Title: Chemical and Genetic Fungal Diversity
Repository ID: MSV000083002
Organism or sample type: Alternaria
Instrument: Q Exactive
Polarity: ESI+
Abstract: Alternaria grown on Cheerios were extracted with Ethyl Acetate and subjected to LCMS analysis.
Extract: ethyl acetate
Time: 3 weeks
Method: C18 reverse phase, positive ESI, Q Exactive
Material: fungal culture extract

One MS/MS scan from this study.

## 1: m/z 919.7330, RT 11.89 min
mz[919.734]=100.0 "precursor"
mz[639.492]=11.1
mz[637.476]=11.6
mz[603.535]=3.9 "C39H71O4+"
mz[601.517]=5.7
mz[319.223]=8.1 "C18H32NaO3+"
mz[312.297]=6.2
mz[311.294]=25.6 "C20H39O2+"
mz[310.282]=5.2
mz[309.278]=19.2 "C20H37O2+"
mz[149.132]=3.4 "C11H17+"
mz[135.117]=4.2 "C10H15+"
mz[121.101]=6.4 "C9H13+"
mz[109.101]=6.6 "C8H13+"
mz[109.029]=4.6 "C6H5O2+"
mz[97.101]=5.2 "C7H13+"
mz[95.085]=14.0 "C7H11+"
mz[93.070]=5.4 "C7H9+"
mz[83.085]=7.0 "C6H11+"
mz[81.070]=15.8 "C6H9+"
mz[69.070]=6.0 "C5H9+"
mz[67.054]=8.9 "C5H7+"
Annotation?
Best ion formula, uncertain: C57H100NaO7+.
